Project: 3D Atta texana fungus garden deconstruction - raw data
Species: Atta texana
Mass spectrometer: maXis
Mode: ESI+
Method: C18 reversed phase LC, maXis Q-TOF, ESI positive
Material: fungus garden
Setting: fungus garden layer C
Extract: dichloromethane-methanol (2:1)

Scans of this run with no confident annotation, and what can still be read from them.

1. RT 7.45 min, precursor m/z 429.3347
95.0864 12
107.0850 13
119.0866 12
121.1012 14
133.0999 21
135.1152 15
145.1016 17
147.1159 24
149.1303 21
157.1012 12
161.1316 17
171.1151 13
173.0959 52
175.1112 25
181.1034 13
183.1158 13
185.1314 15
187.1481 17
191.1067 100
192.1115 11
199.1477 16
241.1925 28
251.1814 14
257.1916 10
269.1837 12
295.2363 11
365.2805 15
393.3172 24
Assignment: Ion C28H45O3+, likely [M+H]+ of C28H44O3; structure open.
Peak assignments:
199.1477: C15H19+
191.1067: C12H15O2+
187.1481: C14H19+
185.1314: C14H17+
183.1158: C14H15+
175.1112: C12H15O+
173.0959: C12H13O+
161.1316: C12H17+
157.1012: C12H13+
147.1159: C11H15+
145.1016: C11H13+
121.1012: C9H13+
107.0850: C8H11+
95.0864: C7H11+
Ranked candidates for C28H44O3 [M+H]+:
Ergosterol peroxide, CC(C)C(C)C=CC(C)C1CCC2C1(C)CCC1C23C=CC2(CC(O)CCC12C)OO3 (24%)
3beta,5alpha-dihydroxyergosta-7,22-dien-6-one, CC(C)C(C)C=CC(C)C1CCC2C3=CC(=O)C4(O)CC(O)CCC4(C)C3CCC21C (22%)
Ananstrep C, CC(C)C(C)C=CC(C)C1CCC2C3=C(CCC21C)C1(C)CCC(O)CC12OC2C3O (7%)
not listed (47%)

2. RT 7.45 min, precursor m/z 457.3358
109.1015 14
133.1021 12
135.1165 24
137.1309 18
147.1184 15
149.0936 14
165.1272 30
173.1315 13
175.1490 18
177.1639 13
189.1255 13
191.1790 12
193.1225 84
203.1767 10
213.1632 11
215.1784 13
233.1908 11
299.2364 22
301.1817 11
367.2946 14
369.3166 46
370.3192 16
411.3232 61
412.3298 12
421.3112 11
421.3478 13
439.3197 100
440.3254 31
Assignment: Fragments with one fitting formula: 173.1315 C13H17+, 135.1165 C10H15+, 109.1015 C8H13+.

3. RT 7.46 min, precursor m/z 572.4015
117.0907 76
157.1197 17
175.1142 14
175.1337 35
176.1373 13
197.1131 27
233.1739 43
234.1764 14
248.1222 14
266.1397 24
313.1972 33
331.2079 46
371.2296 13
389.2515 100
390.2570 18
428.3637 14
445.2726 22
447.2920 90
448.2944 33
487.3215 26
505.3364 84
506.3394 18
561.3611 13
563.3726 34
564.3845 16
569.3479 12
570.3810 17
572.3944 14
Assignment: No confident match or formula.

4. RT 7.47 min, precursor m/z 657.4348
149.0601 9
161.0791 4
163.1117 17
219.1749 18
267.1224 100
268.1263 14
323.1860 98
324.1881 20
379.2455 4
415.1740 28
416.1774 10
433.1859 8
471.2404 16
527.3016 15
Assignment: [M+H]+ of C39H60O8; best candidate, uncertain: CC(C)(C)c1cc(CCC(=O)OCC(CO)(CO)COC(=O)CCc2cc(C(C)(C)C)c(O)c(C(C)(C)C)c2)cc(C(C)(C)C)c1O.
Peak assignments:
527.3016: C31H43O7+
433.1859: C23H29O8+
415.1740: C23H27O7+
323.1860: C18H27O5+
267.1224: C14H19O5+
219.1749: C15H23O+
163.1117: C11H15O+
149.0601: C9H9O2+
Ranked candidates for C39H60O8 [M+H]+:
CC(C)(C)c1cc(CCC(=O)OCC(CO)(CO)COC(=O)CCc2cc(C(C)(C)C)c(O)c(C(C)(C)C)c2)cc(C(C)(C)C)c1O (65%)
CC(C)(C)c1cc(CCC(=O)OCC(C)(COC(=O)CCc2cc(C(C)(C)C)c(O)c(C(C)(C)C)c2)C(O)O)cc(C(C)(C)C)c1O (7%)
not listed (28%)

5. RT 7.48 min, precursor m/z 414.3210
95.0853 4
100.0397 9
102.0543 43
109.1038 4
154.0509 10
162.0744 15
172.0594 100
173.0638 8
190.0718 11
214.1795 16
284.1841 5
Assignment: Best ion formula, uncertain: C23H44NO5+.
Peak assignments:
284.1841: C15H26NO4+
214.1795: C12H24NO2+
190.0718: C7H12NO5+
172.0594: C7H10NO4+
102.0543: C4H8NO2+
100.0397: C4H6NO2+
95.0853: C7H11+

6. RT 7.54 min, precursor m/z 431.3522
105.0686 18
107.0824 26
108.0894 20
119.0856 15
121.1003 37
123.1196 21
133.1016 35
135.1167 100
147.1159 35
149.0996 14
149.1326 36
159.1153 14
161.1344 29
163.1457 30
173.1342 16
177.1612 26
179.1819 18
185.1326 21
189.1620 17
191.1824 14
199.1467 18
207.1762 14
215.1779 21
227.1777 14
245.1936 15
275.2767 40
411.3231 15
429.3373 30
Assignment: Composition C28H47O3+; not identified further.

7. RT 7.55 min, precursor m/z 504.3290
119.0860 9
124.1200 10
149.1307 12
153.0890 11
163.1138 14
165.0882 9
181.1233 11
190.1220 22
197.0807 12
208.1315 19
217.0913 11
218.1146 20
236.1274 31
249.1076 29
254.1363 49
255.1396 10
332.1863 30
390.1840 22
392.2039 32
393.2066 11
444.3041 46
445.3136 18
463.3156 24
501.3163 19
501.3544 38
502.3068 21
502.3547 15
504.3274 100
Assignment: Best ion formula, uncertain: C27H47NNaO6+. A better scan would help confirm this.

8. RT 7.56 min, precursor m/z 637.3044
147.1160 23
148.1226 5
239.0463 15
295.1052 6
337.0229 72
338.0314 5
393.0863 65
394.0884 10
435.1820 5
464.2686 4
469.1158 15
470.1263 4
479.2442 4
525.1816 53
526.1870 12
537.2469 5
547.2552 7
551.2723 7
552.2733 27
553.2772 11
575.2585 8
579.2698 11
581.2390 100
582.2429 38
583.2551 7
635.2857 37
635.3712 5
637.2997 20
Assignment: Best ion formula, uncertain: C33H51O8P2+.
Peak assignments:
637.2997: C33H51O8P2+ (precursor)
583.2551: C29H45O8P2+ (loss of C4H6)
547.2552: C26H45O8P2+ (loss of C7H6)
525.1816: C25H35O8P2+
469.1158: C21H27O8P2+
393.0863: C15H23O8P2+
337.0229: C11H15O8P2+
239.0463: C11H12O4P+
147.1160: C11H15+
Ranked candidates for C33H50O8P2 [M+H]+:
CC(C)(C)c1ccc(OP2(=O)OCC3(CO2)COP(=O)(Oc2ccc(C(C)(C)C)cc2C(C)(C)C)OC3)c(C(C)(C)C)c1 (47%)
not listed (53%)

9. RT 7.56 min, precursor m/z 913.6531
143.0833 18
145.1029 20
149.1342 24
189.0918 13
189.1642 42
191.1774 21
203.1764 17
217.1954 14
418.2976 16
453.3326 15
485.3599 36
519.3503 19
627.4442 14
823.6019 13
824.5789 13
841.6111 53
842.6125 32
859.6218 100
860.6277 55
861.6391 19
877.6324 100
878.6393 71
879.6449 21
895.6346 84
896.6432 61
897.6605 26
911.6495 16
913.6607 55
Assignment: Losses from the precursor: 2 H2O to 877.6324, 3 H2O to 859.6218.

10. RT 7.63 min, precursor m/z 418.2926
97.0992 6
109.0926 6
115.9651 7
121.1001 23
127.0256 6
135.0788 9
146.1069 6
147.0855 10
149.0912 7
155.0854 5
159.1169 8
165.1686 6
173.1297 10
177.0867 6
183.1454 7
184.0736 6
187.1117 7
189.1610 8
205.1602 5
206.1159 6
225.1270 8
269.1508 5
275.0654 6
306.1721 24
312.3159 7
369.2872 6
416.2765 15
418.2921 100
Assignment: Fragments with one fitting formula: 159.1169 C12H15+, 155.0854 C12H11+, 149.0912 C5H13N2O3+.

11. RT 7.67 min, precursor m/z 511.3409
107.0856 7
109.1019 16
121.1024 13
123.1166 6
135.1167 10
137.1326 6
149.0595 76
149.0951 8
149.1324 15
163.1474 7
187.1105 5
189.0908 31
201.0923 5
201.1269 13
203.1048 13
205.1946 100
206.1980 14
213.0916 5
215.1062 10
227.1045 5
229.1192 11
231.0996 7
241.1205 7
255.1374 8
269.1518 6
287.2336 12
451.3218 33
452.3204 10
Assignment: Ion C32H47O5+, likely [M+H]+ of C32H46O5; structure open.
Peak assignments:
451.3218: C30H43O3+ (loss of C2H4O2)
255.1374: C17H19O2+
215.1062: C14H15O2+
213.0916: C14H13O2+
205.1946: C15H25+
201.1269: C14H17O+
189.0908: C12H13O2+
163.1474: C12H19+
149.1324: C11H17+
149.0951: C10H13O+
149.0595: C9H9O2+
137.1326: C10H17+
135.1167: C10H15+
123.1166: C9H15+
109.1019: C8H13+
107.0856: C8H11+

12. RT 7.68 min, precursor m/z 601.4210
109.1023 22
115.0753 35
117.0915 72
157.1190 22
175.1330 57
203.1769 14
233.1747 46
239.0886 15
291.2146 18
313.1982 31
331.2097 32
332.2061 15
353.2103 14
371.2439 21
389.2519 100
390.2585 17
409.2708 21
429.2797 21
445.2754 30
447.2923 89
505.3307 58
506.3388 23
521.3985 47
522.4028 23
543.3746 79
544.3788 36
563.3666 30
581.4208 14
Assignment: Fragments with one fitting formula: 117.0915 C6H13O2+, 115.0753 C6H11O2+.

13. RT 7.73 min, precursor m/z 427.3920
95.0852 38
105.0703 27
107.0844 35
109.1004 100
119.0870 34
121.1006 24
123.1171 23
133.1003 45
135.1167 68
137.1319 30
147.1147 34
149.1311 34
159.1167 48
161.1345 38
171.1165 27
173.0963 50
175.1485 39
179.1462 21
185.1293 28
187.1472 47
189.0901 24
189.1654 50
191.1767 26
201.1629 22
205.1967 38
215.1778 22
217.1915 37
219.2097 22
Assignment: Ion C30H51O+, likely [M+H]+ of C30H50O; structure open.

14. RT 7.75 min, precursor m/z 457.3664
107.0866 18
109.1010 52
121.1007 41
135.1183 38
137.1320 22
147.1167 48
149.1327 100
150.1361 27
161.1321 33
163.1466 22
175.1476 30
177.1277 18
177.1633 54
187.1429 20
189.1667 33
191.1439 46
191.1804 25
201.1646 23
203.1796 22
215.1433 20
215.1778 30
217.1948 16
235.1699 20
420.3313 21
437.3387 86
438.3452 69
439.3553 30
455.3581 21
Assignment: Ion C30H49O3+, likely [M+H]+ of C30H48O3; structure open.
Peak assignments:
439.3553: C30H47O2+ (loss of H2O)
235.1699: C15H23O2+
217.1948: C16H25+
215.1433: C15H19O+
203.1796: C15H23+
201.1646: C15H21+
191.1439: C13H19O+
177.1633: C13H21+
177.1277: C12H17O+
175.1476: C13H19+
161.1321: C12H17+
149.1327: C11H17+
147.1167: C11H15+
137.1320: C10H17+
121.1007: C9H13+
109.1010: C8H13+

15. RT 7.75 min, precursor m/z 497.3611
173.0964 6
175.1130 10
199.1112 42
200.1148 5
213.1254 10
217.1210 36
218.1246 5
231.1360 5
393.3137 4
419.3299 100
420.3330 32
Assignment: Best ion formula, uncertain: C32H49O4+. A better scan would help confirm this.
Peak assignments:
419.3299: C30H43O+ (loss of C2H6O3)
393.3137: C28H41O+
217.1210: C14H17O2+
199.1112: C14H15O+
173.0964: C12H13O+
